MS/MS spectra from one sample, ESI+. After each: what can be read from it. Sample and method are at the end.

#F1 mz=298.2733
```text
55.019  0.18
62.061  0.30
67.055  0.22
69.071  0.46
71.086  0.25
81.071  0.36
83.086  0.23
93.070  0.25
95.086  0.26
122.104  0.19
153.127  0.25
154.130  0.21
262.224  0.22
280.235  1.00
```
Ion formula C18H36NO2+; adduct and structure open. RT = 2158 s

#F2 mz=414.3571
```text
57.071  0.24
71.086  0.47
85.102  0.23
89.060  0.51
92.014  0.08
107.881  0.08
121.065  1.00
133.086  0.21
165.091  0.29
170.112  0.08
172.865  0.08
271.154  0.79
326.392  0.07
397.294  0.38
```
Tentative composition C24H48NO4+. RT = 2215 s

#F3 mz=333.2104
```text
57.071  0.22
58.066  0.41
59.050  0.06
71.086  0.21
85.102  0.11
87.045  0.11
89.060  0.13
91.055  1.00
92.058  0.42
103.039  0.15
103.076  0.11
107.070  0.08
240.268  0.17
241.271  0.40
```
Fragments with one fitting formula: 103.039 C4H7O3+, 91.055 C7H7+, 89.060 C4H9O2+, 87.045 C4H7O2+, 85.102 C6H13+. Often a marker: 91.055 (benzyl or tropylium); isomers are possible. RT = 2270 s

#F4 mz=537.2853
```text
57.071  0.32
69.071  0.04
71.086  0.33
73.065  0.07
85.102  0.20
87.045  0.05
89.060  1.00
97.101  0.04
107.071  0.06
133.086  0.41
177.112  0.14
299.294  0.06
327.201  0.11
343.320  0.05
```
Fragments with one fitting formula: 133.086 C6H13O3+, 107.071 C4H11O3+, 89.060 C4H9O2+, 85.102 C6H13+. Often a marker: 133.086 (polyethylene glycol unit), 89.060 (polyethylene glycol unit); isomers are possible. RT = 2724 s

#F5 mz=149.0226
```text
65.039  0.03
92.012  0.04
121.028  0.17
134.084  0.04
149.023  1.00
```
Neutral losses: CO to 121.028. Tentative composition C8H5O3+. This scan alone may not settle the call. RT = 2814 s

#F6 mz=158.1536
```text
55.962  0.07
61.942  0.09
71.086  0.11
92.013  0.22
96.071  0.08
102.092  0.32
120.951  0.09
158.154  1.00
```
Neutral losses: C4H8 to 102.092. C9H20NO+; most likely C9H19NO as [M+H]+. No structure assigned. RT = 3015 s

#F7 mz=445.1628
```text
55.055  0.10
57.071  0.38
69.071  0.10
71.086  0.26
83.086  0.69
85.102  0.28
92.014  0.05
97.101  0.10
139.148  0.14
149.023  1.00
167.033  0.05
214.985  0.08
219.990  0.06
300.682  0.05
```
Fragments with one fitting formula: 139.148 C10H19+, 97.101 C7H13+, 85.102 C6H13+, 83.086 C6H11+. RT = 3226 s

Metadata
MS platform: Q Exactive
Material: sewage sludge
Method: iterative inclusion list acquisition
Data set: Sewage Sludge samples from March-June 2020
